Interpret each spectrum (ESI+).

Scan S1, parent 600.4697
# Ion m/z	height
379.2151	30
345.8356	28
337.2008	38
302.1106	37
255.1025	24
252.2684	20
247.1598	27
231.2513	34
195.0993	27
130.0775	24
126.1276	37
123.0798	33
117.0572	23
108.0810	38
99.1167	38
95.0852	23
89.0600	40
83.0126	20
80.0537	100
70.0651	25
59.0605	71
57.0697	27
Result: Best ion formula, uncertain: C30H66NO10+.

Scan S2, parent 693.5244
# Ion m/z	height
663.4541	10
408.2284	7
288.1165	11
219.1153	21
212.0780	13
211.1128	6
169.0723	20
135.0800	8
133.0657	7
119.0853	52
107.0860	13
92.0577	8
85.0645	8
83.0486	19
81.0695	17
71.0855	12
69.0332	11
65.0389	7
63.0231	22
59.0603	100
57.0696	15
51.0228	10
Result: By mass alone: 119.0853 C9H11+, 107.0860 C8H11+, 81.0695 C6H9+, 71.0855 C5H11+, 65.0389 C5H5+, 63.0231 C5H3+, 59.0603 C2H7N2+, 57.0696 C4H9+, 51.0228 C4H3+.

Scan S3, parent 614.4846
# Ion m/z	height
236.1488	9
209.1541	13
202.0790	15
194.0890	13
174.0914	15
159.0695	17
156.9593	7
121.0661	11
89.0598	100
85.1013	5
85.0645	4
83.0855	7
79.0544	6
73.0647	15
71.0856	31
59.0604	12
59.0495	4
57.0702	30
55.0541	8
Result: Likely formula C31H64O10 ([M+NH4]+, ion C31H68NO10+).
Possible structures for C31H64O10 [M+NH4]+ (probability): 0.44 CCCCCCCCCCCCCOCCOCCOCCOCCOCCOCCOCCOCCOCCO; 0.56 not listed
Peak assignments: m/z 55.0541 C4H7+; m/z 57.0702 C4H9+; m/z 59.0495 C3H7O+; m/z 71.0856 C5H11+; m/z 73.0647 C4H9O+; m/z 79.0544 C6H7+; m/z 83.0855 C6H11+; m/z 85.0645 C5H9O+; m/z 85.1013 C6H13+; m/z 89.0598 C4H9O2+; m/z 174.0914 C11H12NO+; m/z 209.1541 C13H21O2+; m/z 236.1488 C10H22NO5+

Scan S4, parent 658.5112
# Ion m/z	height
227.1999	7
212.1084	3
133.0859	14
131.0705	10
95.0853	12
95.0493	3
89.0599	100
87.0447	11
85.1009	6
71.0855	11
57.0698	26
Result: [M+NH4]+ of C33H68O11; a weak lead is C13-Alcohol-10-ethoxylate, CCCCCCCCCCCCCOCCOCCOCCOCCOCCOCCOCCOCCOCCOCCO or something close to it. Likely class: Organooxygen compounds.
Possible structures for C33H68O11 [M+NH4]+ (probability): 0.51 C13-Alcohol-10-ethoxylate, CCCCCCCCCCCCCOCCOCCOCCOCCOCCOCCOCCOCCOCCOCCO; 0.05 CC(C)CCCCCCCCCCOCCOCCOCCOCCOCCOCCOCCOCCOCCOCCO; 0.44 not listed
Peak assignments: m/z 57.0698 C4H9+; m/z 71.0855 C5H11+; m/z 85.1009 C6H13+; m/z 87.0447 C4H7O2+; m/z 89.0599 C4H9O2+; m/z 95.0853 C7H11+; m/z 131.0705 C6H11O3+; m/z 133.0859 C6H13O3+; m/z 227.1999 C14H27O2+

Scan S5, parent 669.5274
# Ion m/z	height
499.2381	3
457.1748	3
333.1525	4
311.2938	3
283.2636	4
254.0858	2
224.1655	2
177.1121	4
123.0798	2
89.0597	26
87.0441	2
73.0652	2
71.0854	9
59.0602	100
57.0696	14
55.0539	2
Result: By mass alone: 89.0597 C4H9O2+, 71.0854 C5H11+, 59.0602 C2H7N2+, 57.0696 C4H9+. Often a marker: 89.0597 (polyethylene glycol unit); isomers are possible.

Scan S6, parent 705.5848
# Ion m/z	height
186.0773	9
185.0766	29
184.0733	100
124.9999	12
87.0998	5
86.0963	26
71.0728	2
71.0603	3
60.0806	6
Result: By mass alone: 86.0963 C5H12N+, 60.0806 C3H10N+.

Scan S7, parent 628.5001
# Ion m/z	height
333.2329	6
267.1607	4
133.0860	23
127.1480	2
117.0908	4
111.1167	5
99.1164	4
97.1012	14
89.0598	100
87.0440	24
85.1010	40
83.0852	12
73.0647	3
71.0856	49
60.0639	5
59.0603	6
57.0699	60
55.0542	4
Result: [M+NH4]+ of C32H66O10; a weak lead is CCCCCCCCCCCCCCOCCOCCOCCOCCOCCOCCOCCOCCOCCO or something close to it.
Possible structures for C32H66O10 [M+NH4]+ (probability): 0.54 CCCCCCCCCCCCCCOCCOCCOCCOCCOCCOCCOCCOCCOCCO; 0.03 CCCCCCCCCCCCOCCCCOCCOCCOCCOCCOCCOCCOCCOCCO; 0.43 not listed
Peak assignments: m/z 57.0699 C4H9+; m/z 71.0856 C5H11+; m/z 83.0852 C6H11+; m/z 85.1010 C6H13+; m/z 87.0440 C4H7O2+; m/z 89.0598 C4H9O2+; m/z 97.1012 C7H13+; m/z 111.1167 C8H15+; m/z 133.0860 C6H13O3+

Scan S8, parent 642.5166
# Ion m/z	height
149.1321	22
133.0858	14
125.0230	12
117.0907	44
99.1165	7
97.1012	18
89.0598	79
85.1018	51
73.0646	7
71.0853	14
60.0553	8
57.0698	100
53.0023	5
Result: Likely formula C33H68O10 ([M+NH4]+, ion C33H72NO10+).
Possible structures for C33H68O10 [M+NH4]+ (probability): 0.15 CCCCCCCCCCCCOCC(C)OCC(C)OCC(C)OCCOCCOCCOCCOCCOCCO; 0.06 CCCCCCCCCCCCCOCC(C)OCC(C)OCCOCCOCCOCCOCCOCCOCCO; 0.79 not listed
Peak assignments: m/z 53.0023 C3HO+; m/z 57.0698 C4H9+; m/z 71.0853 C5H11+; m/z 73.0646 C4H9O+; m/z 85.1018 C6H13+; m/z 89.0598 C4H9O2+; m/z 97.1012 C7H13+; m/z 99.1165 C7H15+; m/z 117.0907 C6H13O2+; m/z 125.0230 C6H5O3+; m/z 133.0858 C6H13O3+; m/z 149.1321 C11H17+

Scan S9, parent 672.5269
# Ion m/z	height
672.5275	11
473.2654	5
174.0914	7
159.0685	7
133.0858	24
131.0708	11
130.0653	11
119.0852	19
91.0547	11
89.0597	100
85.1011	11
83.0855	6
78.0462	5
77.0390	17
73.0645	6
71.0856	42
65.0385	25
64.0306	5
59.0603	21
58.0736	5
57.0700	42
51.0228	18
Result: Likely formula C34H70O11 ([M+NH4]+, ion C34H74NO11+).
Possible structures for C34H70O11 [M+NH4]+ (probability): 0.38 CCCCCCCCCCCCCCOCCOCCOCCOCCOCCOCCOCCOCCOCCOCCO; 0.11 CCCCCCCCCCOCCOCCOCCOCCOCCOCCOCCOCCOCCOCCOCCCC; 0.04 CCCCCCCOCCOCCOCCOCCOCCOCCOCCOCCOCCOCCOCCCCCCC; 0.03 CCCCCCCCOCCOCCOCCOCCOCCOCCOCCOCCOCCOCCOCCCCCC; 0.44 not listed
Peak assignments: m/z 51.0228 C4H3+; m/z 57.0700 C4H9+; m/z 65.0385 C5H5+; m/z 71.0856 C5H11+; m/z 73.0645 C4H9O+; m/z 77.0390 C6H5+; m/z 83.0855 C6H11+; m/z 85.1011 C6H13+; m/z 89.0597 C4H9O2+; m/z 91.0547 C7H7+; m/z 119.0852 C9H11+; m/z 131.0708 C6H11O3+; m/z 133.0858 C6H13O3+; m/z 174.0914 C11H12NO+; m/z 672.5275 C34H74NO11+ (precursor)

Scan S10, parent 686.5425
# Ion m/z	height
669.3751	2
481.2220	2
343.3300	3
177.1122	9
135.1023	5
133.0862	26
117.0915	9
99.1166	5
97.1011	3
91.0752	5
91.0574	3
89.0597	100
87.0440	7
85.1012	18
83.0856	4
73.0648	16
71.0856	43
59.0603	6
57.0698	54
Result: [M+NH4]+ of C35H72O11; a weak lead is CCCCCCCCCCCCCCCOCCOCCOCCOCCOCCOCCOCCOCCOCCOCCO or something close to it.
Possible structures for C35H72O11 [M+NH4]+ (probability): 0.40 CCCCCCCCCCCCCCCOCCOCCOCCOCCOCCOCCOCCOCCOCCOCCO; 0.60 not listed
Peak assignments: m/z 57.0698 C4H9+; m/z 71.0856 C5H11+; m/z 73.0648 C4H9O+; m/z 83.0856 C6H11+; m/z 85.1012 C6H13+; m/z 87.0440 C4H7O2+; m/z 89.0597 C4H9O2+; m/z 91.0752 C4H11O2+; m/z 99.1166 C7H15+; m/z 117.0915 C6H13O2+; m/z 133.0862 C6H13O3+; m/z 135.1023 C6H15O3+; m/z 177.1122 C8H17O4+

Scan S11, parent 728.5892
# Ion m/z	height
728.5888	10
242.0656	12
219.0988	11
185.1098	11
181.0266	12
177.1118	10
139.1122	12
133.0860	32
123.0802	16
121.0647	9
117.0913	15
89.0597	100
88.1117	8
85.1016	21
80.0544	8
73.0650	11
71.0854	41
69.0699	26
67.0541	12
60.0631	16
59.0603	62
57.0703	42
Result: Likely formula C38H78O11 ([M+NH4]+, ion C38H82NO11+). Likely class: Organooxygen compounds.
Possible structures for C38H78O11 [M+NH4]+ (probability): 0.47 CCCCCCCCCCCCCCCCCCOCCOCCOCCOCCOCCOCCOCCOCCOCCOCCO; 0.04 CCCCCCCCCCOCCOCCOCCOCCOCCOCCOCCOCCOCCOCCOCCCCCCCC; 0.04 CCCCCCCCCC(CCCCCCCC)OCCOCCOCCOCCOCCOCCOCCOCCOCCOCCO; 0.45 not listed
Peak assignments: m/z 57.0703 C4H9+; m/z 67.0541 C5H7+; m/z 69.0699 C5H9+; m/z 71.0854 C5H11+; m/z 73.0650 C4H9O+; m/z 85.1016 C6H13+; m/z 117.0913 C6H13O2+; m/z 121.0647 C8H9O+; m/z 123.0802 C8H11O+; m/z 139.1122 C9H15O+; m/z 728.5888 C38H82NO11+ (precursor)

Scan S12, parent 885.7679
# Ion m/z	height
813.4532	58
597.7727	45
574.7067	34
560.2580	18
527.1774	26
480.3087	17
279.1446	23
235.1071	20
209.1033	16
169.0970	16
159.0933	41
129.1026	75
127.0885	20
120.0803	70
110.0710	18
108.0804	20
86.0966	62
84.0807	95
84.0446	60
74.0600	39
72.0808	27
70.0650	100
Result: By mass alone: 169.0970 C8H13N2O2+, 129.1026 C6H13N2O+, 120.0803 C8H10N+, 110.0710 C5H8N3+, 108.0804 C7H10N+, 86.0966 C5H12N+, 84.0807 C5H10N+, 84.0446 C4H6NO+, 74.0600 C3H8NO+, 72.0808 C4H10N+, 70.0650 C4H8N+. Often a marker: 120.0803 (phenylalanine immonium), 110.0710 (histidine immonium), 86.0966 (leucine or isoleucine immonium); isomers are possible.

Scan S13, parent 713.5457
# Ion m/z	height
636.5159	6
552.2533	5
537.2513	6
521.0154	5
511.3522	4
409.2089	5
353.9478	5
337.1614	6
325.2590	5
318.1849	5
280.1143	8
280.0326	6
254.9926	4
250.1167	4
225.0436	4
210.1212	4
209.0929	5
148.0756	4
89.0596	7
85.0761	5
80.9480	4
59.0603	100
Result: By mass alone: 89.0596 C4H9O2+, 85.0761 C4H9N2+, 59.0603 C2H7N2+.

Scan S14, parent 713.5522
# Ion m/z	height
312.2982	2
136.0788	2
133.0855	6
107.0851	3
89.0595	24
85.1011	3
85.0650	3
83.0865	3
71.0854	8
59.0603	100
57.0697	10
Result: By mass alone: 89.0595 C4H9O2+, 71.0854 C5H11+, 59.0603 C2H7N2+, 57.0697 C4H9+. Often a marker: 89.0595 (polyethylene glycol unit); isomers are possible.

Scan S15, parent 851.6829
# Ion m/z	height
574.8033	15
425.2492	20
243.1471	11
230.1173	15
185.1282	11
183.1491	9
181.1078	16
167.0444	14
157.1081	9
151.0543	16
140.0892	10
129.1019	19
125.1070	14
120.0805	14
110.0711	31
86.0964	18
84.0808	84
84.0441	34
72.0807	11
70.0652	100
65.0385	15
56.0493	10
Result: By mass alone: 167.0444 C7H7N2O3+, 157.1081 C6H13N4O+, 125.1070 C7H13N2+, 120.0805 C8H10N+, 110.0711 C5H8N3+, 86.0964 C5H12N+, 84.0808 C5H10N+, 84.0441 C4H6NO+, 72.0807 C4H10N+, 70.0652 C4H8N+, 65.0385 C5H5+, 56.0493 C3H6N+. Often a marker: 110.0711 (histidine immonium), 86.0964 (leucine or isoleucine immonium), 84.0808 (lysine or pipecolate immonium); isomers are possible.
